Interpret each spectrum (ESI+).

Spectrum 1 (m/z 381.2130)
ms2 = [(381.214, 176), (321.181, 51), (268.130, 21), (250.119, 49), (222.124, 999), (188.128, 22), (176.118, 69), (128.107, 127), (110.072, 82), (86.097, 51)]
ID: Low-mass fragments fit 128.107 C7H14NO+, 110.072 C5H8N3+, 86.097 C5H12N+. Formula candidates: C18H29N4O5+ 0.36. RT = 216 s

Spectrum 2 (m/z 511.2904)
ms2 = [(321.192, 23), (307.177, 33), (279.171, 840, "C15H23N2O3+"), (267.111, 34), (233.165, 49, "C14H21N2O+"), (233.129, 89, "C13H17N2O2+"), (216.102, 232, "C13H14NO2+"), (188.107, 277, "C12H14NO+"), (166.086, 196, "C9H12NO2+"), (132.102, 43, "C6H14NO2+"), (120.081, 999, "C8H10N+"), (91.055, 29), (86.097, 979, "C5H12N+")]
ID: Tentative composition C28H39N4O5+. Confidence 0.73. RT = 210 s

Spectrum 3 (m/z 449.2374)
ms2 = [(449.238, 999, "C20H34N4NaO6+ (precursor)"), (350.169, 15), (336.153, 714, "C14H23N3NaO5+"), (318.142, 24), (290.148, 122, "C13H21N3NaO3+"), (237.085, 473, "C9H14N2NaO4+"), (140.032, 19), (120.081, 16), (86.097, 20)]
ID: Ion C20H34N4NaO6+, likely [M+Na]+ of C20H34N4O6; structure open. Confidence 0.80. RT = 220 s

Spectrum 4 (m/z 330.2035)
ms2 = [(313.176, 217, "C15H25N2O5+ (loss of NH3)"), (285.181, 168, "C14H25N2O4+ (loss of CH3NO)"), (231.170, 104, "C11H23N2O3+ (loss of C4H5NO2)"), (217.097, 58, "C12H13N2O2+"), (214.144, 58, "C11H20NO3+"), (213.124, 140, "C10H17N2O3+"), (199.108, 264, "C9H15N2O3+"), (185.129, 103, "C9H17N2O2+"), (172.097, 77, "C8H14NO3+"), (171.113, 207, "C8H15N2O2+"), (168.138, 55, "C10H18NO+"), (168.102, 53, "C9H14NO2+"), (154.086, 92, "C8H12NO2+"), (132.102, 82, "C6H14NO2+"), (130.086, 63, "C6H12NO2+"), (118.087, 74, "C5H12NO2+"), (100.040, 157, "C4H6NO2+"), (86.097, 999, "C5H12N+")]
ID: Ion C15H28N3O5+, likely [M+H]+ of C15H27N3O5; structure open. Confidence 0.73. RT = 231 s

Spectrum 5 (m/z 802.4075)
ms2 = [(802.411, 66, "C37H56N9O11+ (precursor)"), (433.209, 928), (342.214, 105), (320.160, 141, "C16H22N3O4+"), (279.170, 68, "C15H23N2O3+"), (268.166, 74, "C13H22N3O3+"), (263.139, 999, "C14H19N2O3+"), (257.125, 92, "C10H17N4O4+"), (197.129, 135, "C10H17N2O2+"), (171.077, 270, "C7H11N2O3+"), (169.134, 152, "C9H17N2O+"), (155.082, 259, "C7H11N2O2+"), (143.082, 104, "C6H11N2O2+"), (129.066, 70, "C5H9N2O2+"), (127.087, 157, "C6H11N2O+"), (120.081, 205, "C8H10N+"), (86.097, 166, "C5H12N+"), (86.061, 146, "C4H8NO+")]
ID: Tentative composition C37H56N9O11+. Confidence 0.59. RT = 214 s

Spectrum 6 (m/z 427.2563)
ms2 = [(410.229, 286, "C20H32N3O6+ (loss of NH3)"), (328.224, 40, "C16H30N3O4+ (loss of C4H5NO2)"), (297.145, 265, "C14H21N2O5+"), (296.161, 159, "C14H22N3O4+"), (279.134, 55, "C14H19N2O4+"), (268.166, 98, "C13H22N3O3+"), (251.139, 163, "C13H19N2O3+"), (229.155, 46, "C11H21N2O3+"), (198.076, 654, "C9H12NO4+"), (197.129, 57, "C10H17N2O2+"), (197.092, 999, "C9H13N2O3+"), (180.066, 39), (170.081, 95, "C8H12NO3+"), (169.133, 94, "C9H17N2O+"), (169.097, 116, "C8H13N2O2+"), (152.071, 45, "C8H10NO2+"), (124.076, 43, "C7H10NO+"), (86.097, 72, "C5H12N+")]
ID: Ion C20H35N4O6+, likely [M+H]+ of C20H34N4O6; structure open. Another ion of the same compound would help confirm this. Confidence 0.75. RT = 222 s

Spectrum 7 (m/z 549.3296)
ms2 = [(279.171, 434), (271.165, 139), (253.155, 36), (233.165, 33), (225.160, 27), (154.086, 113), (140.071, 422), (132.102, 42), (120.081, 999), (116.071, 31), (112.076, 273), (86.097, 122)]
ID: Low-mass fragments fit 154.086 C8H12NO2+, 140.071 C7H10NO2+, 120.081 C8H10N+, 112.076 C6H10NO+, 86.097 C5H12N+. Formula candidates: C28H45N4O7+ 0.21; C26H50N2O8P+ 0.12. RT = 212 s

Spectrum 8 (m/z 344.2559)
ms2 = [(327.192, 26), (245.186, 32), (231.170, 50, "C11H23N2O3+"), (227.175, 49, "C12H23N2O2+"), (213.160, 99, "C11H21N2O2+"), (213.124, 80, "C10H17N2O3+"), (199.181, 113, "C11H23N2O+"), (185.165, 211, "C10H21N2O+"), (185.129, 66, "C9H17N2O2+"), (132.102, 39), (100.040, 35), (86.097, 999, "C5H12N+")]
ID: [M+H]+ of C17H33N3O4; a weak lead is Val-Leu-Ile, CCC(C)C(NC(=O)C(CC(C)C)NC(=O)C(N)C(C)C)C(=O)O or something close to it. Confidence 0.51. RT = 235 s

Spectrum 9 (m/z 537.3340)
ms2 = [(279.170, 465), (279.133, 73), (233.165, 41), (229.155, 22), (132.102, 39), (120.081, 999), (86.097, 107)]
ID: Low-mass fragments fit 120.081 C8H10N+, 86.097 C5H12N+. RT = 216 s

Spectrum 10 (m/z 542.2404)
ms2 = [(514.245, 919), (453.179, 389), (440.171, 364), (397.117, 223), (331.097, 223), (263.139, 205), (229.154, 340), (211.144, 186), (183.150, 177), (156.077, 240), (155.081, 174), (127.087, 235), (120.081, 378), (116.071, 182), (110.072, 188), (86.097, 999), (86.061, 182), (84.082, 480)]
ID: Losses from the precursor: CO to 514.245. Low-mass fragments fit 127.087 C6H11N2O+, 120.081 C8H10N+, 116.071 C5H10NO2+, 110.072 C5H8N3+, 86.097 C5H12N+, 86.061 C4H8NO+, 84.082 C5H10N+. RT = 227 s

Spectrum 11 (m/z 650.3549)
ms2 = [(650.357, 58, "C30H48N7O9+ (precursor)"), (482.299, 63, "C23H40N5O6+"), (422.204, 358, "C19H28N5O6+"), (394.209, 82), (378.201, 90), (366.201, 46), (365.182, 209), (337.187, 481), (286.176, 492, "C13H24N3O4+"), (266.114, 280, "C12H16N3O4+"), (229.155, 999, "C11H21N2O3+"), (183.150, 58, "C10H19N2O+"), (169.134, 280, "C9H17N2O+"), (155.082, 410, "C7H11N2O2+"), (127.087, 353, "C6H11N2O+"), (120.081, 85, "C8H10N+"), (86.097, 176, "C5H12N+"), (86.061, 61, "C4H8NO+")]
ID: Ion C30H48N7O9+, likely [M+H]+ of C30H47N7O9; structure open. Confidence 0.88. RT = 230 s

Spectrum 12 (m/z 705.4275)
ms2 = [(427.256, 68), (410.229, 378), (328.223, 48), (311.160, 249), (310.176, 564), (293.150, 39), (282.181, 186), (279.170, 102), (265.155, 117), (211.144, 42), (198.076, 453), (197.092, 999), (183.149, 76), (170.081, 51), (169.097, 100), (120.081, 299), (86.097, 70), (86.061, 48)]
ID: Low-mass fragments fit 120.081 C8H10N+, 86.097 C5H12N+. RT = 214 s

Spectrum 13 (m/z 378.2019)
ms2 = [(378.201, 999, "C17H29N3NaO5+ (precursor)"), (337.117, 36), (279.132, 67, "C12H20N2NaO4+ (loss of C5H9NO)"), (265.116, 769, "C11H18N2NaO4+"), (247.106, 35, "C11H16N2NaO3+"), (219.149, 21), (219.111, 59, "C10H16N2NaO2+"), (196.076, 25), (185.165, 27), (166.048, 296, "C6H9NNaO3+"), (120.081, 63, "C8H10N+"), (86.097, 58, "C5H12N+")]
ID: Tentative composition C17H29N3NaO5+. Confidence 0.65. RT = 231 s

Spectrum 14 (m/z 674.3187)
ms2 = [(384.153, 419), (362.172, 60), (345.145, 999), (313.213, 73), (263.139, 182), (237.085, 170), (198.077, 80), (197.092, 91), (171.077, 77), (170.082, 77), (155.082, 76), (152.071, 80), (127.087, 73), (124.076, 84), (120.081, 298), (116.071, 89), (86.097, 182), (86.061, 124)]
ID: Low-mass fragments fit 171.077 C7H11N2O3+, 170.082 C8H12NO3+, 155.082 C7H11N2O2+, 152.071 C8H10NO2+, 127.087 C6H11N2O+, 124.076 C7H10NO+, 120.081 C8H10N+, 116.071 C5H10NO2+, 86.097 C5H12N+, 86.061 C4H8NO+. RT = 225 s

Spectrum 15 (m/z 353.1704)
ms2 = [(353.167, 120), (307.165, 449, "C16H23N2O4+ (loss of CH2O2)"), (261.160, 38), (251.103, 38), (224.128, 189, "C12H18NO3+"), (206.118, 21), (178.123, 999, "C11H16NO+"), (150.128, 50, "C10H16N+"), (136.076, 34), (122.060, 161, "C7H8NO+"), (110.060, 69, "C6H8NO+")]
ID: Ion C17H25N2O6+, likely [M+H]+ of C17H24N2O6; structure open. Confidence 0.71. RT = 234 s

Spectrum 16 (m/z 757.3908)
ms2 = [(757.388, 55, "C36H53N8O10+ (precursor)"), (553.298, 145, "C25H41N6O8+"), (488.251, 134), (460.256, 111), (284.161, 96), (270.145, 999, "C12H20N3O4+"), (256.166, 86, "C12H22N3O3+"), (188.103, 172, "C7H14N3O3+"), (177.102, 59, "C10H13N2O+"), (173.092, 450, "C7H13N2O3+"), (171.077, 386, "C7H11N2O3+"), (155.082, 304, "C7H11N2O2+"), (143.082, 110, "C6H11N2O2+"), (127.087, 71, "C6H11N2O+"), (120.081, 102, "C8H10N+"), (116.071, 330, "C5H10NO2+"), (86.097, 157, "C5H12N+"), (86.061, 190, "C4H8NO+")]
ID: Tentative composition C36H53N8O10+. Confidence 0.56. RT = 218 s

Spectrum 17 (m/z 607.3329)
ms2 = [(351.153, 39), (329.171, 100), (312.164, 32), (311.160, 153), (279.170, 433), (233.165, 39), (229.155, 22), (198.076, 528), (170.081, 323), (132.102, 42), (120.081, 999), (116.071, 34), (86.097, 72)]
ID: Low-mass fragments fit 120.081 C8H10N+, 86.097 C5H12N+. RT = 214 s

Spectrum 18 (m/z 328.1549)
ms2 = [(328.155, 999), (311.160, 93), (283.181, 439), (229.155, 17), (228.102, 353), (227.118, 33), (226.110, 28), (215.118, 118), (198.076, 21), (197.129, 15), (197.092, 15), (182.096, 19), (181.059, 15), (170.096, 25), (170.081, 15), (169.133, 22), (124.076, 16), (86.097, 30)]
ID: Tentative composition C19H22NO4+. RT = 223 s

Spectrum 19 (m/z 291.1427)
ms2 = [(291.145, 631, "C14H19N4O3+ (precursor)"), (247.156, 23), (245.141, 883, "C13H17N4O+ (loss of CH2O2)"), (227.130, 39), (178.061, 662, "C8H8N3O2+"), (177.077, 42, "C8H9N4O+"), (150.066, 418, "C7H8N3O+"), (126.055, 586, "C6H8NO2+"), (120.081, 24), (116.071, 28), (98.061, 999, "C5H8NO+")]
ID: Ion C14H19N4O3+, likely [M+H]+ of C14H18N4O3; structure open. Confidence 0.75. RT = 232 s

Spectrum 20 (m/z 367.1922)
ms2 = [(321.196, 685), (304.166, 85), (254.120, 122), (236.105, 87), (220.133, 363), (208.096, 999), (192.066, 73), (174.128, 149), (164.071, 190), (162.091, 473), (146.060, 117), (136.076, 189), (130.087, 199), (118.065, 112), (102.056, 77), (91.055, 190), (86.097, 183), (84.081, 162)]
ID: Low-mass fragments fit 174.128 C12H16N+, 136.076 C8H10NO+, 130.087 C6H12NO2+, 118.065 C8H8N+, 102.056 C4H8NO2+, 91.055 C7H7+, 86.097 C5H12N+, 84.081 C5H10N+. RT = 234 s

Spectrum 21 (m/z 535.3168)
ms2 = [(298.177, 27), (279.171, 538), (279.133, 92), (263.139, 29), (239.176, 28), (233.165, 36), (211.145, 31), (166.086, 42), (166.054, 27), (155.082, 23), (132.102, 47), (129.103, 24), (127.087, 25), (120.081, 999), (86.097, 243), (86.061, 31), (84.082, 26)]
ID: Low-mass fragments fit 120.081 C8H10N+, 86.097 C5H12N+. Formula candidates: C32H43N2O5+ 0.45. RT = 217 s

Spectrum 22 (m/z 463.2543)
ms2 = [(463.253, 999, "C21H36N4NaO6+ (precursor)"), (350.169, 740, "C15H25N3NaO5+"), (349.184, 17), (332.154, 19), (304.163, 110, "C14H23N3NaO3+"), (237.085, 509, "C9H14N2NaO4+"), (167.127, 26), (166.123, 36, "C10H16NO+"), (140.032, 22), (120.081, 16), (110.072, 40, "C5H8N3+"), (86.097, 30, "C5H12N+")]
ID: Ion C21H36N4NaO6+, likely [M+Na]+ of C21H36N4O6; structure open. Confidence 0.86. RT = 236 s

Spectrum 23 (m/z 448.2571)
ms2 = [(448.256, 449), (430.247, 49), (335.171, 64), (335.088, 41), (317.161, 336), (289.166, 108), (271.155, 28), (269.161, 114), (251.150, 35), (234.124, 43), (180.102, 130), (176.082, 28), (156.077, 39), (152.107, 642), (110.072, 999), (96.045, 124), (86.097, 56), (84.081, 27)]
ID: Low-mass fragments fit 152.107 C9H14NO+, 96.045 C5H6NO+, 86.097 C5H12N+. RT = 217 s

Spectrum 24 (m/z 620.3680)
ms2 = [(279.171, 841, "C15H23N2O3+"), (233.165, 41, "C14H21N2O+"), (211.144, 21), (183.149, 25), (166.086, 205, "C9H12NO2+"), (154.086, 34), (132.102, 37), (120.081, 643, "C8H10N+"), (116.071, 23), (86.097, 999, "C5H12N+")]
ID: Tentative composition C31H50N5O8+. Confidence 0.82. RT = 210 s

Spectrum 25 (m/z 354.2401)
ms2 = [(354.239, 709, "C18H32N3O4+ (precursor)"), (308.198, 47), (257.186, 322, "C13H25N2O3+ (loss of C5H7NO)"), (241.119, 84, "C11H17N2O4+"), (223.144, 812, "C12H19N2O2+"), (223.108, 50, "C11H15N2O3+"), (197.129, 45, "C10H17N2O2+"), (195.149, 732, "C11H19N2O+"), (195.113, 62, "C10H15N2O2+"), (167.154, 999, "C10H19N2+"), (144.102, 41, "C7H14NO2+"), (134.097, 907, "C9H12N+"), (100.076, 34), (98.097, 464, "C6H12N+"), (86.097, 542, "C5H12N+"), (84.081, 325, "C5H10N+")]
ID: Tentative composition C18H32N3O4+. This scan alone may not settle the call. Confidence 0.67. RT = 230 s

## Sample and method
Mass spectrometer: Q Exactive
Preparation in this study: Culture extracts, PPL solid-phase extraction, with or without acidification to pH 2; Q Exactive DDA-MS/MS, native ESI with or without post-column iron addition.
Medium: iron-supplemented medium
Extract: PPL SPE, acidified to pH 2
Run type: medium control
Method: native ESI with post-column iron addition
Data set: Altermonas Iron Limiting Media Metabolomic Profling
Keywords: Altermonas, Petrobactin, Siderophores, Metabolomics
